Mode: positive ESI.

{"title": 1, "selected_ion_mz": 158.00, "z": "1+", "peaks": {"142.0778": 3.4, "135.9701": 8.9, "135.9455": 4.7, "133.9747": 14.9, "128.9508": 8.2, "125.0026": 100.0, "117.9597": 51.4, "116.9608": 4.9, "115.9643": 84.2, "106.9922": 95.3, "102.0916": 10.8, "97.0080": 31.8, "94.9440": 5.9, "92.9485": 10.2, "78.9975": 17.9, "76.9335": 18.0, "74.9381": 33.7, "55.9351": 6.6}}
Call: Reads as inorganic or metal-containing ion. A better scan would help confirm this. Estimated probability 0.78. Observed at 354 s.

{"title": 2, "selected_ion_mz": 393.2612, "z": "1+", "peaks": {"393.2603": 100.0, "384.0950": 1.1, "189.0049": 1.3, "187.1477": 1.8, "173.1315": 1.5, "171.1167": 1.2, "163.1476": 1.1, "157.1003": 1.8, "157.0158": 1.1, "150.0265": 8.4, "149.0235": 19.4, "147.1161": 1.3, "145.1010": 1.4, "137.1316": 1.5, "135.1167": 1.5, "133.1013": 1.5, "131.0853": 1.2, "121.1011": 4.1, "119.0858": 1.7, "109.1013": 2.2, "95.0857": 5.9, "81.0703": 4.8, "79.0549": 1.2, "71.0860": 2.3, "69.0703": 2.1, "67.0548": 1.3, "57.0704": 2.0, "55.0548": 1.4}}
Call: Small ions: 171.1167 C13H15+, 145.1010 C11H13+, 135.1167 C10H15+, 131.0853 C10H11+, 119.0858 C9H11+, 109.1013 C8H13+, 95.0857 C7H11+, 81.0703 C6H9+, 71.0860 C5H11+, 69.0703 C5H9+, 67.0548 C5H7+, 57.0704 C4H9+, 55.0548 C4H7+. No confident formula. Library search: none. Observed at 354 s.

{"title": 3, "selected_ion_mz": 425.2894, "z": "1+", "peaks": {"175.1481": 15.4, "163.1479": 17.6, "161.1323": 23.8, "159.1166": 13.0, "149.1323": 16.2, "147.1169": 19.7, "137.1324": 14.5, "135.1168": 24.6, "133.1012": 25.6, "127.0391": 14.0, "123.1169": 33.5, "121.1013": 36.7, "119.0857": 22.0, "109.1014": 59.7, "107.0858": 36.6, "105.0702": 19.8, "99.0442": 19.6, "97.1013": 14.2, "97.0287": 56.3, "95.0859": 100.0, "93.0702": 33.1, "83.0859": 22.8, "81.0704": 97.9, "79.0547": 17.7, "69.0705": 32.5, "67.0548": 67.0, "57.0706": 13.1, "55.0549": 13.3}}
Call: Small ions: 163.1479 C12H19+, 161.1323 C12H17+, 159.1166 C12H15+, 149.1323 C11H17+, 147.1169 C11H15+, 137.1324 C10H17+, 135.1168 C10H15+, 127.0391 C6H7O3+, 123.1169 C9H15+, 119.0857 C9H11+, 109.1014 C8H13+, 107.0858 C8H11+, 105.0702 C8H9+, 99.0442 C5H7O2+, 97.1013 C7H13+, 97.0287 C5H5O2+, 95.0859 C7H11+, 93.0702 C7H9+, 83.0859 C6H11+, 81.0704 C6H9+, 79.0547 C6H7+, 69.0705 C5H9+, 67.0548 C5H7+. No confident formula. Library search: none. Observed at 354 s.

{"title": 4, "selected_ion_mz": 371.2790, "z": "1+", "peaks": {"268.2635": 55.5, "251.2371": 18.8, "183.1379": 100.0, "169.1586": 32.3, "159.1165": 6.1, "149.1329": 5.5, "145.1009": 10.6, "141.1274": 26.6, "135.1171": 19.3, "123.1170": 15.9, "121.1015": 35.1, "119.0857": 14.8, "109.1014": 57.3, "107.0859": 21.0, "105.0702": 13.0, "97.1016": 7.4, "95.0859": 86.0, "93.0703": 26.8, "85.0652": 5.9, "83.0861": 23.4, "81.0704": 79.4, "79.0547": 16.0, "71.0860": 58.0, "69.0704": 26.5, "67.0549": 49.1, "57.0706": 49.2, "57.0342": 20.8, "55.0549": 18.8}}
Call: Small ions: 169.1586 C11H21O+, 149.1329 C11H17+, 141.1274 C9H17O+, 135.1171 C10H15+, 123.1170 C9H15+, 119.0857 C9H11+, 109.1014 C8H13+, 107.0859 C8H11+, 105.0702 C8H9+, 97.1016 C7H13+, 95.0859 C7H11+, 93.0703 C7H9+, 85.0652 C5H9O+, 83.0861 C6H11+, 81.0704 C6H9+, 79.0547 C6H7+, 71.0860 C5H11+, 69.0704 C5H9+. No confident formula. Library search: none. Observed at 355 s.

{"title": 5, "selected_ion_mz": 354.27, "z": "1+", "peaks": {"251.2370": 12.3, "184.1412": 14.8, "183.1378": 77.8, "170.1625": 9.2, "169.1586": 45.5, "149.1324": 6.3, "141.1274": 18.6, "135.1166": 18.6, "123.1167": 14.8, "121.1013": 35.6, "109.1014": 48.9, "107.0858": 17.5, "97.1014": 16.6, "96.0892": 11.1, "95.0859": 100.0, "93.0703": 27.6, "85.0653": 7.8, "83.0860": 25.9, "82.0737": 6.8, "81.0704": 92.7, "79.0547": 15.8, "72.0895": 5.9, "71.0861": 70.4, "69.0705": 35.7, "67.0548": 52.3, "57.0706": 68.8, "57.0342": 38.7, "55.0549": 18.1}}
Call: Small ions: 149.1324 C11H17+, 141.1274 C9H17O+, 135.1166 C10H15+, 123.1167 C9H15+, 109.1014 C8H13+, 107.0858 C8H11+, 97.1014 C7H13+, 95.0859 C7H11+, 93.0703 C7H9+, 85.0653 C5H9O+, 83.0860 C6H11+, 81.0704 C6H9+, 79.0547 C6H7+, 71.0861 C5H11+, 69.0705 C5H9+, 67.0548 C5H7+. No confident formula. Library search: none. Observed at 355 s.

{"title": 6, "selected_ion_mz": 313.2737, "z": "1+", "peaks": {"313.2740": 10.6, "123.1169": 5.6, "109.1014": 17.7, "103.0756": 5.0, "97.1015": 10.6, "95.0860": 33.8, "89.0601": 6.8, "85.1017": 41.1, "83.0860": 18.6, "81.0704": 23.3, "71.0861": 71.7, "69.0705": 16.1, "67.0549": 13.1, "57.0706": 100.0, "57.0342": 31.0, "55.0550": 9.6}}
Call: Small ions: 123.1169 C9H15+, 109.1014 C8H13+, 103.0756 C5H11O2+, 97.1015 C7H13+, 95.0860 C7H11+, 89.0601 C4H9O2+, 85.1017 C6H13+, 83.0860 C6H11+, 81.0704 C6H9+, 71.0861 C5H11+, 69.0705 C5H9+. No confident formula. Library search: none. Observed at 356 s.

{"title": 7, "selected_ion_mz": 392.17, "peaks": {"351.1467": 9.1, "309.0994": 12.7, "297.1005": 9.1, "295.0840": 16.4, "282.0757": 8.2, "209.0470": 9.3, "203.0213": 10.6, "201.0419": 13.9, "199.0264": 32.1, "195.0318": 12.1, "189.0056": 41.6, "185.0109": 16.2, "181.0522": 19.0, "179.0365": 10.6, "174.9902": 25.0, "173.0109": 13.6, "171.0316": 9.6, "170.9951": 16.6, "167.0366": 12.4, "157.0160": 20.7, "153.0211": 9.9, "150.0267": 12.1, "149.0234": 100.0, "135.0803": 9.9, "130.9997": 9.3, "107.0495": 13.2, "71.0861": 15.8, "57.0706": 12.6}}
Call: Reads as metal adduct ion. A better scan would help confirm this. Estimated probability 0.75. Observed at 357 s.

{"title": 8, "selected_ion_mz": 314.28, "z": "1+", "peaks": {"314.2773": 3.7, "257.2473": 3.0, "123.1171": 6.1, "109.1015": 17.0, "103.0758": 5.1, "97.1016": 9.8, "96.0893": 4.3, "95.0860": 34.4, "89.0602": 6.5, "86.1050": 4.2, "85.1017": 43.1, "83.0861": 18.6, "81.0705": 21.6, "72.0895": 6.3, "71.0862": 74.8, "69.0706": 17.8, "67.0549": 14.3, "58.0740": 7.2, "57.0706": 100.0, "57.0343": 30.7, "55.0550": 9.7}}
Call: Small ions: 123.1171 C9H15+, 109.1015 C8H13+, 103.0758 C5H11O2+, 97.1016 C7H13+, 95.0860 C7H11+, 89.0602 C4H9O2+, 85.1017 C6H13+, 83.0861 C6H11+, 81.0705 C6H9+, 71.0862 C5H11+. No confident formula. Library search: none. Observed at 357 s.

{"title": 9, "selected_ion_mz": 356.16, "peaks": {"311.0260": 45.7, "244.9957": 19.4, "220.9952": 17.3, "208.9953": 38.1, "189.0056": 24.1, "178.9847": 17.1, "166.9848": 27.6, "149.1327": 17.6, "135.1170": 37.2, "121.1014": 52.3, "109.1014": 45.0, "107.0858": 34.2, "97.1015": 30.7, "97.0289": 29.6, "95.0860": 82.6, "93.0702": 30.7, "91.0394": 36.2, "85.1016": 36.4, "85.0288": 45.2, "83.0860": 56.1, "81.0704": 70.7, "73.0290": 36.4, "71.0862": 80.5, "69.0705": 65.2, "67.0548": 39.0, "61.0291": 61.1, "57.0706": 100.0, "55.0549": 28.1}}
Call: Small ions: 149.1327 C11H17+, 135.1170 C10H15+, 109.1014 C8H13+, 107.0858 C8H11+, 97.1015 C7H13+, 97.0289 C5H5O2+, 95.0860 C7H11+, 93.0702 C7H9+, 91.0394 C3H7O3+, 85.1016 C6H13+, 85.0288 C4H5O2+, 83.0860 C6H11+, 81.0704 C6H9+, 73.0290 C3H5O2+, 71.0862 C5H11+, 69.0705 C5H9+, 67.0548 C5H7+. No confident formula. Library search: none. Observed at 358 s.

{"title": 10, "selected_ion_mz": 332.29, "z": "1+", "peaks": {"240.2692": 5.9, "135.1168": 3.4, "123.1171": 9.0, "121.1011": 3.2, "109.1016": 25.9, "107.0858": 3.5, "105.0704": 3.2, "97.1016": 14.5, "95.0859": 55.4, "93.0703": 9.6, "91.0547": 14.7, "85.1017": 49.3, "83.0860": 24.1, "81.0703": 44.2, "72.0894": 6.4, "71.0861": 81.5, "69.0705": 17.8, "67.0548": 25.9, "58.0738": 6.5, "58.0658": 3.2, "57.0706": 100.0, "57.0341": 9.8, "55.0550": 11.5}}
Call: Small ions: 123.1171 C9H15+, 109.1016 C8H13+, 97.1016 C7H13+, 95.0859 C7H11+, 93.0703 C7H9+, 91.0547 C7H7+, 85.1017 C6H13+, 83.0860 C6H11+, 81.0703 C6H9+, 71.0861 C5H11+, 69.0705 C5H9+, 67.0548 C5H7+. No confident formula. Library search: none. Observed at 358 s.

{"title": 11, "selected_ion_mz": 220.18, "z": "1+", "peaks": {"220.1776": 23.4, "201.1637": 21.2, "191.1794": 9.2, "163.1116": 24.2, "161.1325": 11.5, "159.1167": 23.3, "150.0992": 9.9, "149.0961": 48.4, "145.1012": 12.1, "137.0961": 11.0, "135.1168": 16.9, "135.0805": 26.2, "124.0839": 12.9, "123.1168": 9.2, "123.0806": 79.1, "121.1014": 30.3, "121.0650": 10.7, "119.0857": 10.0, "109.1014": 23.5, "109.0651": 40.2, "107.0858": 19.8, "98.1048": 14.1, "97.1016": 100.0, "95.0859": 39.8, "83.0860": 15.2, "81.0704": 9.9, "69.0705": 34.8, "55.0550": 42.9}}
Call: Small ions: 161.1325 C12H17+, 159.1167 C12H15+, 145.1012 C11H13+, 135.1168 C10H15+, 123.1168 C9H15+, 119.0857 C9H11+, 109.1014 C8H13+, 107.0858 C8H11+, 97.1016 C7H13+, 95.0859 C7H11+, 83.0860 C6H11+, 81.0704 C6H9+, 69.0705 C5H9+. No confident formula. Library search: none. Observed at 359 s.

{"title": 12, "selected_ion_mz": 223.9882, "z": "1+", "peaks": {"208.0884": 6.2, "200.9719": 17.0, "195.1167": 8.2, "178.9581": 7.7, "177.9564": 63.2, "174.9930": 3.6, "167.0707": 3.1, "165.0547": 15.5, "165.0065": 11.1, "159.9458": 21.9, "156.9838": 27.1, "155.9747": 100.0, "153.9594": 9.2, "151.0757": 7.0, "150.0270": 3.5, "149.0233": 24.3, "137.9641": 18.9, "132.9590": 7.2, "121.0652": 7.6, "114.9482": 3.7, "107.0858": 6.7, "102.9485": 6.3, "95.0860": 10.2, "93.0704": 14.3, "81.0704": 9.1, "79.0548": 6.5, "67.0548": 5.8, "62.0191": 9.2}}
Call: Reads as inorganic or metal-containing ion. Estimated probability 0.80. Observed at 361 s.

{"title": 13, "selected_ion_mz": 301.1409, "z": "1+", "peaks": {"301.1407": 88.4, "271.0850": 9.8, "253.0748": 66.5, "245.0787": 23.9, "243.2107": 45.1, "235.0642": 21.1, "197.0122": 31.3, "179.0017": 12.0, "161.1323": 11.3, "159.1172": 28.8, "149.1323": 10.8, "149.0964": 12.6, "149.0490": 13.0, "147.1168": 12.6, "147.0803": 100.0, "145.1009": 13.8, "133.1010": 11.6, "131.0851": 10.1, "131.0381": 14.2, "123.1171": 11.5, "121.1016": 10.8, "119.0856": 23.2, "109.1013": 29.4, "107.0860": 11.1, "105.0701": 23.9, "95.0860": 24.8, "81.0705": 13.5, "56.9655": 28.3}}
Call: Small ions: 161.1323 C12H17+, 159.1172 C12H15+, 149.1323 C11H17+, 149.0964 C10H13O+, 147.1168 C11H15+, 147.0803 C10H11O+, 145.1009 C11H13+, 123.1171 C9H15+, 119.0856 C9H11+, 109.1013 C8H13+, 107.0860 C8H11+, 105.0701 C8H9+, 95.0860 C7H11+, 81.0705 C6H9+. No confident formula. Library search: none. Observed at 362 s.

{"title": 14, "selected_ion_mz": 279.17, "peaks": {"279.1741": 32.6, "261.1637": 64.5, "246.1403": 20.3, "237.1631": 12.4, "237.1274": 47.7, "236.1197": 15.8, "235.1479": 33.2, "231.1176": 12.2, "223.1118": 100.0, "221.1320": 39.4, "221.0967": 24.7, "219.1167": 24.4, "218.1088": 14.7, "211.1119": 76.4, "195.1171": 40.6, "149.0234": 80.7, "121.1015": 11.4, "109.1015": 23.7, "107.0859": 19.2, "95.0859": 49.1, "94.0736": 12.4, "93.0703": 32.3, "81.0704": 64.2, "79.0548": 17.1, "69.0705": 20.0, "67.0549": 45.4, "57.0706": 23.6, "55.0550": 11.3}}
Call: Small ions: 109.1015 C8H13+, 107.0859 C8H11+, 95.0859 C7H11+, 93.0703 C7H9+, 81.0704 C6H9+, 79.0548 C6H7+. No confident formula. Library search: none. Observed at 363 s.

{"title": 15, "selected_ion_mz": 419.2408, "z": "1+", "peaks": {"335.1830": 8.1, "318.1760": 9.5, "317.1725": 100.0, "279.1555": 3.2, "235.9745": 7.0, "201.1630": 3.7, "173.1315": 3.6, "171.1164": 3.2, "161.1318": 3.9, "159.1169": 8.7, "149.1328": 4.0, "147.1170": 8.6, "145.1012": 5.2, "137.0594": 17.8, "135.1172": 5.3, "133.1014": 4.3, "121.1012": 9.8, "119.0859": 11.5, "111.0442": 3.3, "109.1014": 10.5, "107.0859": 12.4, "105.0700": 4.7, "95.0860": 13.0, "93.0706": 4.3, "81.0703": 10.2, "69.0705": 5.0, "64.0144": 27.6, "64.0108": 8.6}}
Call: Small ions: 159.1169 C12H15+, 147.1170 C11H15+, 145.1012 C11H13+, 135.1172 C10H15+, 119.0859 C9H11+, 109.1014 C8H13+, 107.0859 C8H11+, 95.0860 C7H11+, 81.0703 C6H9+, 69.0705 C5H9+. No confident formula. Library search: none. Observed at 364 s.

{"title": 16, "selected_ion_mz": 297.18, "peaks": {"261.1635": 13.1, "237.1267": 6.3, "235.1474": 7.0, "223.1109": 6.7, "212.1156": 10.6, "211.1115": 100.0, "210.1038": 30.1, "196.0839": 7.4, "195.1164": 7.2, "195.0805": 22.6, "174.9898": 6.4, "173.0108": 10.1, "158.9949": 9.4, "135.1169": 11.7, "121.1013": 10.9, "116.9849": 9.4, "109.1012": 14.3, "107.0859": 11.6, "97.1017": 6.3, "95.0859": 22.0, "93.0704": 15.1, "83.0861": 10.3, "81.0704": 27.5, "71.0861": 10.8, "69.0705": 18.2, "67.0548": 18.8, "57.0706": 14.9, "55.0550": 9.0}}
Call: Small ions: 135.1169 C10H15+, 109.1012 C8H13+, 107.0859 C8H11+, 97.1017 C7H13+, 95.0859 C7H11+, 93.0704 C7H9+, 83.0861 C6H11+, 81.0704 C6H9+, 71.0861 C5H11+, 69.0705 C5H9+, 67.0548 C5H7+. No confident formula. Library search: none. Observed at 364 s.

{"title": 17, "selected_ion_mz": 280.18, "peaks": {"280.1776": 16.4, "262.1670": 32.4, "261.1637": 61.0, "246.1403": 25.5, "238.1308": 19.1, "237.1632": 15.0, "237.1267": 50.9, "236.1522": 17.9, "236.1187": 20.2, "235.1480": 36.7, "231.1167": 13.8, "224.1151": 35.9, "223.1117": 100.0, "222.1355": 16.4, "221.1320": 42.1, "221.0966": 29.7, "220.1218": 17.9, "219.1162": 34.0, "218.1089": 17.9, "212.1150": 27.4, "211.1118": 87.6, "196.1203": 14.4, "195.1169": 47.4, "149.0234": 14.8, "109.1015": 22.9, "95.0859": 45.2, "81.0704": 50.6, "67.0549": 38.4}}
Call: Small ions: 109.1015 C8H13+, 95.0859 C7H11+, 81.0704 C6H9+, 67.0549 C5H7+. No confident formula. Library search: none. Observed at 364 s.

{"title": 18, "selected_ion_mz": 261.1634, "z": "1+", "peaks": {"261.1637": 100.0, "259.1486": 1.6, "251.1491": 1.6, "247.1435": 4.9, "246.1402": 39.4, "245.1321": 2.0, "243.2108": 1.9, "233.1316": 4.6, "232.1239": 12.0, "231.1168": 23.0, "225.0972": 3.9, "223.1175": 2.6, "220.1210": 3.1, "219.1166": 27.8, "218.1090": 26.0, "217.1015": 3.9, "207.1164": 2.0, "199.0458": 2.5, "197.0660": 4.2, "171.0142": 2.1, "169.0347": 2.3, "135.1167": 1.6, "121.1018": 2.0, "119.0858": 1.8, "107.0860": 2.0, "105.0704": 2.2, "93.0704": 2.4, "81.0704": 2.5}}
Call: Small ions: 107.0860 C8H11+, 105.0704 C8H9+, 93.0704 C7H9+, 81.0704 C6H9+. No confident formula. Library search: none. Observed at 364 s.

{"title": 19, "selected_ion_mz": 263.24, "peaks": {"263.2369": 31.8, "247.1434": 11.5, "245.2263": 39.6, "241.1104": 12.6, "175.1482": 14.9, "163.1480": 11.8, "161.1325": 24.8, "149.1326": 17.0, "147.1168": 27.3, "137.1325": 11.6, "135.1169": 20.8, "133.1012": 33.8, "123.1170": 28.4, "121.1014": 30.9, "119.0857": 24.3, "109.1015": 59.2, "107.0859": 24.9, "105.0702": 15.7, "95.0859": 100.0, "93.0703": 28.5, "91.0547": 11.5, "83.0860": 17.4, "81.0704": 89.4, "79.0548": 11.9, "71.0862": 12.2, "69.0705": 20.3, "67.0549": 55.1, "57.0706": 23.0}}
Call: No confident formula. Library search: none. Observed at 364 s.

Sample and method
Organism: Euphorbiaceae
Mass spectrometer: Q-Exactive Plus
Preparation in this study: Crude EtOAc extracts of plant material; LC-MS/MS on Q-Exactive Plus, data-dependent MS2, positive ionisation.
Extract: ethyl acetate
Method: Q-Exactive Plus, ddMS2, positive mode
Material: plant crude extract
Setting: New Caledonia
Study: New Caledonian Euphorbiaceae part2
MassIVE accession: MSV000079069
